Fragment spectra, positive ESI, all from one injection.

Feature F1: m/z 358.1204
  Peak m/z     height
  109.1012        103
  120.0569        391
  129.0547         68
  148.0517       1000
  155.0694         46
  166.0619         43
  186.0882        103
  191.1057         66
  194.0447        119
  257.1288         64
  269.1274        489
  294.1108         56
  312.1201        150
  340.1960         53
Small ions: 129.0547 C6H9O3+, 109.1012 C8H13+. Elutes at 9.6 min.

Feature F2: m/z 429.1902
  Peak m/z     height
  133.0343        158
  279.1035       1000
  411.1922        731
Tentative composition C24H29O7+. A better scan would help confirm this. Elutes at 9.6 min.

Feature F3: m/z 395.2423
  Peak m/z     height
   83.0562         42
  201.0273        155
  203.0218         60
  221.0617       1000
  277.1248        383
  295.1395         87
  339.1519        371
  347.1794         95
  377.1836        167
Tentative composition C22H35O6+. Another ion of the same compound would help confirm this. Much of the strong signal is not assigned to this ion. Elutes at 9.6 min.

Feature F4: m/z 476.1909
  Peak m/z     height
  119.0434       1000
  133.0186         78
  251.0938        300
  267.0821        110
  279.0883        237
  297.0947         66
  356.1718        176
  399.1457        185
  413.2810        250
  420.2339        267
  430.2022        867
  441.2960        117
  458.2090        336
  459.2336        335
Tentative composition C24H30NO9+. Another ion of the same compound would help confirm this. Much of the strong signal is not assigned to this ion. Elutes at 9.7 min.

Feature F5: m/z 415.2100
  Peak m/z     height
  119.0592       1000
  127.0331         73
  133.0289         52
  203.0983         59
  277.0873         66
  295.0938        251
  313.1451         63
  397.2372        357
Tentative composition C24H31O6+. A better scan would help confirm this. Much of the strong signal is not assigned to this ion. Elutes at 9.7 min.

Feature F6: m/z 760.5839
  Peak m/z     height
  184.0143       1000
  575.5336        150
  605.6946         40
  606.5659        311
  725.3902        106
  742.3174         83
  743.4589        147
Composition C42H83NO8P+; not identified further. Elutes at 9.8 min.

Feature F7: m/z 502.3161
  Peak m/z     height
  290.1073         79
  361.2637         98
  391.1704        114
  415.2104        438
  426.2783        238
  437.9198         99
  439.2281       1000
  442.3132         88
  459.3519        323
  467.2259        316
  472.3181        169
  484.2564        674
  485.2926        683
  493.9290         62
Composition C29H44NO6+; not identified further. A better scan would help confirm this. Much of the strong signal is not assigned to this ion. Elutes at 9.9 min.

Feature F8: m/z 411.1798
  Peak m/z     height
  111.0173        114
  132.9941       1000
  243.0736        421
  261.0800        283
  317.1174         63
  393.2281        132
Tentative composition C24H27O6+. A better scan would help confirm this. Much of the strong signal is not assigned to this ion. Elutes at 9.9 min.

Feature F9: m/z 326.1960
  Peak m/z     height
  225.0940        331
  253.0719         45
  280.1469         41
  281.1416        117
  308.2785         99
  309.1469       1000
Composition C17H28NO5+; not identified further. A better scan would help confirm this. Much of the strong signal is not assigned to this ion. Elutes at 9.9 min.

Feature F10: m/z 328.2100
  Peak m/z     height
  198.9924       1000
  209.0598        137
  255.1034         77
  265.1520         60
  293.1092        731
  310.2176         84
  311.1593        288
Composition C17H30NO5+; not identified further. A better scan would help confirm this. Much of the strong signal is not assigned to this ion. Elutes at 10.1 min.

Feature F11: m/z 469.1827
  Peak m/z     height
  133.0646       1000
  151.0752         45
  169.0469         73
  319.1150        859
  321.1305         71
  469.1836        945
Ion C24H30NaO8+, likely [M+Na]+ of C24H30O8; structure open. Elutes at 10.2 min.
Peaks: 133.0646 C9H9O+ | 151.0752 C9H11O2+ | 169.0469 C6H10NaO4+ | 319.1150 C15H20NaO6+ (loss of C9H10O2) | 321.1305 C15H22NaO6+ (loss of C9H8O2) | 469.1836 C24H30NaO8+ (precursor)

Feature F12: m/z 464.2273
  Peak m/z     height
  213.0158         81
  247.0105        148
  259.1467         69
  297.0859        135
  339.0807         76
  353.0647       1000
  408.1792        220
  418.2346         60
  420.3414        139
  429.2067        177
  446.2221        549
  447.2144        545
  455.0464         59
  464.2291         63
Tentative composition C24H34NO8+. Another ion of the same compound would help confirm this. Much of the strong signal is not assigned to this ion. Elutes at 10.2 min.

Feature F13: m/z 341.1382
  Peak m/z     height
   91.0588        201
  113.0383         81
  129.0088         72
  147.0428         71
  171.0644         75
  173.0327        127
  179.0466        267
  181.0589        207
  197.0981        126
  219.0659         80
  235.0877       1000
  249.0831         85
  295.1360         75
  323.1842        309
Composition C20H21O5+; not identified further. A better scan would help confirm this. Much of the strong signal is not assigned to this ion. Elutes at 10.2 min.

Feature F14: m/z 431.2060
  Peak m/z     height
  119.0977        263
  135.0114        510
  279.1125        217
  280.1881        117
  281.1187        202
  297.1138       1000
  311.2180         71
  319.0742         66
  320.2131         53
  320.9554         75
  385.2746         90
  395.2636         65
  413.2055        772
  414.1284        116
Composition C24H31O7+; not identified further. A better scan would help confirm this. Much of the strong signal is not assigned to this ion. Elutes at 10.3 min.

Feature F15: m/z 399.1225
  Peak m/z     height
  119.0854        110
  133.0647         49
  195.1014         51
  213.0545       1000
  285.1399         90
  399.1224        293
Tentative composition C25H19O5+. Elutes at 10.4 min.
Candidates for C25H18O5 [M+H]+, with the chance of each: bis[4-(4-hydroxyphenoxy)phenyl]methanone, O=C(c1ccc(Oc2ccc(O)cc2)cc1)c1ccc(Oc2ccc(O)cc2)cc1, p=24% | bis[4-hydroxy-2-(4-hydroxyphenyl)phenyl]methanone, O=C(c1ccc(O)cc1-c1ccc(O)cc1)c1ccc(O)cc1-c1ccc(O)cc1, p=9% | bis[4-(3-hydroxyphenoxy)phenyl]methanone, O=C(c1ccc(Oc2cccc(O)c2)cc1)c1ccc(Oc2cccc(O)c2)cc1, p=7% | bis[4-(2-hydroxyphenoxy)phenyl]methanone, O=C(c1ccc(Oc2ccccc2O)cc1)c1ccc(Oc2ccccc2O)cc1, p=5% | bis[3-hydroxy-2-(4-hydroxyphenyl)phenyl]methanone, O=C(c1cccc(O)c1-c1ccc(O)cc1)c1cccc(O)c1-c1ccc(O)cc1, p=4% | something else, p=51%
Peaks: 119.0854 C9H11+ | 133.0647 C9H9O+ | 213.0545 C13H9O3+ (loss of C12H10O2) | 399.1224 C25H19O5+ (precursor)

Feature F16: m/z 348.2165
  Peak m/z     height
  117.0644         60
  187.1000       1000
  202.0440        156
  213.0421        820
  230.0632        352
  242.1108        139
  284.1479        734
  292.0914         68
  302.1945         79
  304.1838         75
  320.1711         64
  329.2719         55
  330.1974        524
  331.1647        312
Tentative composition C20H30NO4+. A better scan would help confirm this. Much of the strong signal is not assigned to this ion. Elutes at 10.4 min.

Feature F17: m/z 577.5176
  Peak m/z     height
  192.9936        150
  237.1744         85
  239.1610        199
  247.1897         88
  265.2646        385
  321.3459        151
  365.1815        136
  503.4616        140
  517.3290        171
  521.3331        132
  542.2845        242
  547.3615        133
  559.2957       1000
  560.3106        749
Composition C37H69O4+; not identified further. A better scan would help confirm this. Much of the strong signal is not assigned to this ion. Elutes at 10.6 min.

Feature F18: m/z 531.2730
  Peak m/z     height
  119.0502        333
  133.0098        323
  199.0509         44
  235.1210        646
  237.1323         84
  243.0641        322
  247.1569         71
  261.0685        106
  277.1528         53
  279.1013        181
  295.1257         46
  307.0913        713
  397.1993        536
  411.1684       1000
Tentative composition C33H39O6+. Another ion of the same compound would help confirm this. Much of the strong signal is not assigned to this ion. Elutes at 10.6 min.

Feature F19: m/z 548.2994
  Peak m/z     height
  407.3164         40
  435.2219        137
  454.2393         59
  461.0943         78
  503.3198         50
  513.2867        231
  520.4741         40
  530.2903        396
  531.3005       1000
Ion C33H42NO6+, likely [M+H]+ of C33H41NO6; structure open. Elutes at 10.6 min.

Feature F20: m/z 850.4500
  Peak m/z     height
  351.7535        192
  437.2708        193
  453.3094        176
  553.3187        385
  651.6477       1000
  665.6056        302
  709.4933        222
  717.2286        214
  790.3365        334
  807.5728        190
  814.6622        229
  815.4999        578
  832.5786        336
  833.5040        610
Tentative composition C42H69NNaO15+. A better scan would help confirm this. Much of the strong signal is not assigned to this ion. Elutes at 10.8 min.

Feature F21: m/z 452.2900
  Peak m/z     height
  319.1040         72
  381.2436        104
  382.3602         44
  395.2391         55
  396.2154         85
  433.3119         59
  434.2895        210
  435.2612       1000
Tentative composition C27H38N3O3+. Elutes at 10.9 min.

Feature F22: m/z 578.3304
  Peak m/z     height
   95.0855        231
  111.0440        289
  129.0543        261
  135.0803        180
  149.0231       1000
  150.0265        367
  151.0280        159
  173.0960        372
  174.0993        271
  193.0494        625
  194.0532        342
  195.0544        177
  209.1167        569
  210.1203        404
Small ions: 135.0803 C9H11O+, 111.0440 C6H7O2+, 95.0855 C7H11+. Elutes at 10.9 min.

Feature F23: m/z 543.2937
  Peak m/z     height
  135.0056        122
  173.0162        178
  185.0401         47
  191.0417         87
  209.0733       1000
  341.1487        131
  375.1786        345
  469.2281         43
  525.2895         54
Tentative composition C31H43O8+. A better scan would help confirm this. Much of the strong signal is not assigned to this ion. Elutes at 11.0 min.

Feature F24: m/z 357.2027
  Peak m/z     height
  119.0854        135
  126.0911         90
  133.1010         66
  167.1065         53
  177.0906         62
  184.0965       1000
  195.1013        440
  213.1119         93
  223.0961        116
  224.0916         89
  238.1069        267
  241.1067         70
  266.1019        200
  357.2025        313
Ranked ion formulas (unconfirmed): C17H29N2O6+ (87% of fragment height). If right, neutral C17H28N2O6, [M+H]+. Assuming C17H29N2O6+: main product ions: 241.1067 C12H17O5+, 238.1069 C12H16NO4+, 224.0916 C11H14NO4+, 223.0961 C12H15O4+, 213.1119 C11H17O4+, 195.1013 C11H15O3+, 184.0965 C9H14NO3+, 177.0906 C11H13O2+, 167.1065 C10H15O2+, 133.1010 C10H13+, 126.0911 C7H12NO+, 119.0854 C9H11+. Elutes at 11.0 min.

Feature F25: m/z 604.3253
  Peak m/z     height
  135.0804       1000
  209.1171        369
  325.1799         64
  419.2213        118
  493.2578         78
Likely CC(C)(c1ccc(O)cc1)c1ccc(OCC(O)COc2ccc(C(C)(C)c3ccc(OCC(O)CO)cc3)cc2)cc1 (C36H42O7, [M+NH4]+). Elutes at 11.2 min.
Candidates for C36H42O7 [M+NH4]+, with the chance of each: CC(C)(c1ccc(O)cc1)c1ccc(OCC(O)COc2ccc(C(C)(C)c3ccc(OCC(O)CO)cc3)cc2)cc1, p=75% | CC(C)(c1ccc(OCC(O)CO)cc1)c1ccc(Oc2ccc(C(C)(C)c3ccc(OCC(O)CO)cc3)cc2)cc1, p=4% | something else, p=21%
Peaks: 135.0804 C9H11O+ | 209.1171 C12H17O3+ | 325.1799 C21H25O3+ | 419.2213 C27H31O4+ (loss of C9H15NO3) | 493.2578 C30H37O6+ (loss of C6H9NO)

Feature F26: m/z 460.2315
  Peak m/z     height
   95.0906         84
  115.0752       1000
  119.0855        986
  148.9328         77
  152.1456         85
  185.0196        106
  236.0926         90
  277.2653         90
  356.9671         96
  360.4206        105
Small ions: 119.0855 C9H11+, 115.0752 C6H11O2+. Ranked ion formulas (unconfirmed): C18H39NO10P+ (59% of fragment height). Elutes at 11.2 min.

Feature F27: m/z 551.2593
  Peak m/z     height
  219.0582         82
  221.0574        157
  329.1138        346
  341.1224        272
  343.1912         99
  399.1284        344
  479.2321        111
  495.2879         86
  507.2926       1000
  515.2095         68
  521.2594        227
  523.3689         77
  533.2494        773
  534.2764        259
Tentative composition C30H40NaO8+. A better scan would help confirm this. Elutes at 11.2 min.

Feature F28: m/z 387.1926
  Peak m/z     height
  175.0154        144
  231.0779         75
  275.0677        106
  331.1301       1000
Neutral losses: C4H8 to 331.1301. Ranked ion formulas (unconfirmed): C19H32O6P+ (100% of fragment height); C24H28NaO3+ (100% of fragment height). If right, neutral C19H31O6P, [M+H]+. Assuming C19H32O6P+: fragment formulas: 331.1301 C15H24O6P+, 275.0677 C11H16O6P+, 231.0779 C10H16O4P+, 175.0154 C6H8O4P+. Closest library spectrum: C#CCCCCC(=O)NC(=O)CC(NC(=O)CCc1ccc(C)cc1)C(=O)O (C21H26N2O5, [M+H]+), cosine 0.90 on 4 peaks; too weak to name it. Elutes at 11.3 min.

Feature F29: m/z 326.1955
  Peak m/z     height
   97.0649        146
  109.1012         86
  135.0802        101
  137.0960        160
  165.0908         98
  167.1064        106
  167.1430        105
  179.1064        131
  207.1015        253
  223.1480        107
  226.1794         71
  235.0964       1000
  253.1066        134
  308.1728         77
Ion C17H28NO5+, likely [M+NH4]+ of C17H24O5; structure open. A better scan would help confirm this. Elutes at 11.3 min.
Peaks: 97.0649 C6H9O+ | 109.1012 C8H13+ | 135.0802 C9H11O+ (loss of C8H17NO4) | 137.0960 C9H13O+ (loss of C8H15NO4) | 165.0908 C10H13O2+ (loss of C7H15NO3) | 167.1064 C10H15O2+ (loss of C7H13NO3) | 167.1430 C11H19O+ (loss of C6H9NO4) | 179.1064 C11H15O2+ (loss of C6H13NO3) | 207.1015 C12H15O3+ (loss of C5H13NO2) | 226.1794 C13H24NO2+ (loss of C4H4O3) | 253.1066 C13H17O5+ (loss of C4H11N)

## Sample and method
Source: Homo sapiens
Instrument: LTQ Orbitrap Velos
Preparation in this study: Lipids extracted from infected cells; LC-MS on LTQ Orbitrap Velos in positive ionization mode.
Time: 0 h post-infection
Strain: 2B4
Treatment: icSARS-CoV delta ORF6 mutant infection
Dose: MOI 5
Material: cells
Method: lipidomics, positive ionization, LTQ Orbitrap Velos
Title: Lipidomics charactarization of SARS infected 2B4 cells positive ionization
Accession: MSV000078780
